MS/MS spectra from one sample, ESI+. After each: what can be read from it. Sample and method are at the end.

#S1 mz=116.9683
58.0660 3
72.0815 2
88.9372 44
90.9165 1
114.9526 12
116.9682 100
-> Reads as inorganic or metal-containing ion. Confidence 0.80. Elutes at 393 s.

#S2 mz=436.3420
57.0708 10 = C4H9+
71.0863 16 = C5H11+
73.0291 4
95.0220 5
138.0274 20
149.0233 100 = C8H5O3+
167.0334 18
195.1224 2
279.1586 6
376.2573 4
394.3479 2
-> C26H46NO4+; most likely C26H42O4 as [M+NH4]+. No structure assigned. Likely class: Benzene and substituted derivatives. Confidence 0.89. Elutes at 396 s.
Candidates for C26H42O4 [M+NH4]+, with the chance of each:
Dinonyl phthalate, CCCCCCCCCOC(=O)c1ccccc1C(=O)OCCCCCCCCC: 0.11
Octyl decyl phthalate, CCCCCCCCCCOC(=O)c1ccccc1C(=O)OCCCCCCCC: 0.05
1-O-heptyl 2-O-undecyl benzene-1,2-dicarboxylate, CCCCCCCCCCCOC(=O)c1ccccc1C(=O)OCCCCCCC: 0.04
bis(2-ethylheptyl) benzene-1,2-dicarboxylate, CCCCCC(CC)COC(=O)c1ccccc1C(=O)OCC(CC)CCCCC: 0.03
none of these: 0.77

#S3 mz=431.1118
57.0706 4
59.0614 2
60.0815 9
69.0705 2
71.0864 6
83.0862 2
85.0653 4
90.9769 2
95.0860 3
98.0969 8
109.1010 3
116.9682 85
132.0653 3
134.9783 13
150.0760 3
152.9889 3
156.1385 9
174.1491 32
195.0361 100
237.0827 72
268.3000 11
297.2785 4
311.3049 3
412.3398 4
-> By mass alone: 174.1491 C9H20NO2+, 156.1385 C9H18NO+, 98.0969 C6H12N+, 60.0815 C3H10N+. Elutes at 389 s.

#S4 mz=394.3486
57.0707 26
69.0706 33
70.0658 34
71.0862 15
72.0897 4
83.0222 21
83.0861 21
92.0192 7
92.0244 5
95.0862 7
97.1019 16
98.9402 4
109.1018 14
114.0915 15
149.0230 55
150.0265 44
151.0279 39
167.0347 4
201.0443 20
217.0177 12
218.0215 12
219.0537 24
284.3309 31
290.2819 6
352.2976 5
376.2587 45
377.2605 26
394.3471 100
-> By mass alone: 114.0915 C6H12NO+, 109.1018 C8H13+, 97.1019 C7H13+, 95.0862 C7H11+, 92.0244 C4H2N3+, 83.0861 C6H11+, 71.0862 C5H11+, 70.0658 C4H8N+, 69.0706 C5H9+. Possible markers: 70.0658 (proline immonium). Elutes at 396 s.

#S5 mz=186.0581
84.9603 4
88.0222 2 = C3H6NS+ (loss of C5H6O2)
92.0211 1
93.0576 4 = C6H7N+•
106.0655 15 = C7H8N+ (loss of CH4O2S)
126.0913 1 = C7H12NO+ (loss of COS)
130.1591 3
168.0474 5 = C8H10NOS+ (loss of H2O)
186.0580 100 = C8H12NO2S+ (precursor)
-> Best ion formula, uncertain: C8H12NO2S+. Confidence 0.62. Elutes at 388 s.

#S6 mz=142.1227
58.0660 35 = C3H8N+ (loss of C5H8O)
71.0611 5
72.0451 4
83.0863 2
84.0814 100 = C5H10N+ (loss of C3H6O)
85.0846 3
142.1227 60 = C8H16NO+ (precursor)
-> C8H16NO+; most likely C8H15NO as [M+H]+. No structure assigned. Confidence 0.72. Elutes at 391 s.

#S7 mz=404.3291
55.0549 9 = C4H7+
57.0706 27 = C4H9+
67.0550 15 = C5H7+
69.0704 47 = C5H9+
71.0498 9 = C4H7O+
71.0862 11 = C5H11+
81.0704 42 = C6H9+
83.0497 11 = C5H7O+
83.0862 35 = C6H11+
92.0228 24
93.0703 11 = C7H9+
95.0860 38 = C7H11+
97.1018 14 = C7H13+
105.0704 9 = C8H9+
107.0863 11 = C8H11+
109.1015 25 = C8H13+
111.1175 8 = C8H15+
121.1018 11 = C9H13+
123.1172 9 = C9H15+
147.1172 10 = C11H15+
195.0367 15
277.2163 8
295.2265 9
319.2985 26
336.3253 100
368.3535 59 = C23H46NO2+ (loss of HCl)
385.3311 28
386.3366 11
-> Best ion formula, uncertain: C23H47ClNO2+. Confidence 0.52. Elutes at 391 s.

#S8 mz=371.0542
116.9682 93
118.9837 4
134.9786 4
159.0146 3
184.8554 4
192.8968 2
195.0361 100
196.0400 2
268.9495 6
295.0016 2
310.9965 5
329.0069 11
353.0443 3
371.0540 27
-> Reads as metal adduct ion. Confidence 0.78. Elutes at 394 s.

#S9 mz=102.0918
53.0031 23
58.0660 16 = C3H8N+ (loss of C2H4O)
59.0500 100 = C3H7O+ (loss of C2H5N)
60.0452 21 = C2H6NO+ (loss of C3H6)
60.0533 5
60.0816 7 = C3H10N+ (loss of C2H2O)
61.0292 42
67.9900 2
72.0815 5 = C4H10N+ (loss of CH2O)
74.0971 42 = C4H12N+ (loss of CO)
84.0814 5 = C5H10N+ (loss of H2O)
84.0894 6
102.0917 16 = C5H12NO+ (precursor)
-> Best ion formula, uncertain: C5H12NO+. Confidence 0.90. Elutes at 388 s.

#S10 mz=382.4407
55.0551 1 = C4H7+
57.0707 9 = C4H9+
58.0659 16 = C3H8N+
67.0549 3
68.9720 1
69.0706 2 = C5H9+
70.0658 2
71.0863 6 = C5H11+
81.0705 7
83.0858 2 = C6H11+
85.1020 2 = C6H13+
87.0447 1
100.0763 1
101.0879 1
107.0857 1
109.1014 23
127.1126 1
135.1170 1
149.9819 1
268.3003 7 = C18H38N+
324.3633 13 = C22H46N+ (loss of C4H10)
338.3450 2
349.2956 1
354.3732 12
364.3940 3
382.4419 100 = C26H56N+ (precursor)
-> Ion formula C26H56N+; adduct and structure open. Confidence 0.91. Elutes at 393 s.
Candidates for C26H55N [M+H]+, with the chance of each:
N,N-dimethyltetracosan-1-amine, CCCCCCCCCCCCCCCCCCCCCCCCN(C)C: 0.11
none of these: 0.89

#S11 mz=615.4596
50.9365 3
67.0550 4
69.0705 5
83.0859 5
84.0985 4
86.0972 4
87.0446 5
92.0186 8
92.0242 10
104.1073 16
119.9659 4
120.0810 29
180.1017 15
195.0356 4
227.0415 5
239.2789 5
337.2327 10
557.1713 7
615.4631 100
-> By mass alone: 120.0810 C8H10N+, 104.1073 C5H14NO+, 92.0242 C4H2N3+, 87.0446 C4H7O2+, 86.0972 C5H12N+, 83.0859 C6H11+, 69.0705 C5H9+, 67.0550 C5H7+. Possible markers: 120.0810 (phenylalanine immonium), 104.1073 (choline). Elutes at 395 s.

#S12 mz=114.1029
55.0187 7
56.0504 9 = C3H6N+ (loss of C2H6N2)
57.0707 3
58.0660 19 = C3H8N+ (loss of C2H4N2)
69.0705 2
70.0657 6 = C4H8N+ (loss of CH4N2)
71.0611 100 = C3H7N2+ (loss of C2H5N)
72.0450 7
72.0814 5 = C4H10N+ (loss of CH2N2)
79.0547 3
83.0862 2
88.9373 11
96.0813 20
97.0844 3
114.1028 60 = C5H12N3+ (precursor)
-> C5H12N3+; most likely C5H11N3 as [M+H]+. No structure assigned. Confidence 0.73. Elutes at 395 s.

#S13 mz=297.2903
55.0550 4
57.0706 8 = C4H9+
67.0549 10 = C5H7+
69.0706 16 = C5H9+
71.0861 3
79.0550 3
81.0706 10 = C6H9+
83.0861 15 = C6H11+
92.0220 11
95.0859 4
97.1017 11 = C7H13+
109.1017 4 = C8H13+
121.1012 2
123.0242 11
123.1167 2
146.0841 2
240.2677 3
253.7312 2
254.2840 100 = C17H36N+ (loss of HNCO)
255.2885 5
256.2640 7 = C16H34NO+ (loss of C2H3N)
274.9682 8
279.2320 12
280.2658 2
-> [M+H]+ of C18H36N2O; a weak lead is [(Z)-heptadec-8-enyl]urea, CCCCCCCCC=CCCCCCCCNC(N)=O or something close to it. Confidence 0.52. Elutes at 394 s.
Candidates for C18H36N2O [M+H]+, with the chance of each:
[(Z)-heptadec-8-enyl]urea, CCCCCCCCC=CCCCCCCCNC(N)=O: 0.52
none of these: 0.48

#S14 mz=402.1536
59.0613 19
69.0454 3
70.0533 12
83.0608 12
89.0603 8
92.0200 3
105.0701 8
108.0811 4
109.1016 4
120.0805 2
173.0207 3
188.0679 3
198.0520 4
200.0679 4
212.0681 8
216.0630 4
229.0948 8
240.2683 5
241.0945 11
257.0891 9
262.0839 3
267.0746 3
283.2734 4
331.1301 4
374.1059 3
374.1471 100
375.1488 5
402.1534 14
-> By mass alone: 105.0701 C8H9+, 89.0603 C4H9O2+, 83.0608 C4H7N2+. Elutes at 394 s.

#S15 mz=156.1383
58.0659 96 = C3H8N+ (loss of C6H10O)
70.0657 4
73.0766 2
81.0703 3
96.0812 10 = C6H10N+ (loss of C3H8O)
97.0766 2
98.0969 100 = C6H12N+ (loss of C3H6O)
99.0811 5 = C6H11O+ (loss of C3H7N)
99.1002 4
113.1074 2
114.9526 3
156.1382 62 = C9H18NO+ (precursor)
-> Tentatively Triacetonamine, CC1(C)CC(=O)CC(C)(C)N1 (C9H17NO, [M+H]+). Confidence 0.66. Elutes at 395 s.
Candidates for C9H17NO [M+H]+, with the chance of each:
Triacetonamine, CC1(C)CC(=O)CC(C)(C)N1: 0.66
none of these: 0.34

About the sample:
Organism or sample type: Homo sapiens
MS platform: Q-Exactive MS
Study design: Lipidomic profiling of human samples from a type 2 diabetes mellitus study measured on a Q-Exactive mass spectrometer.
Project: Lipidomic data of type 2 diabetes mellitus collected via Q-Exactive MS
Keywords: metabolomics
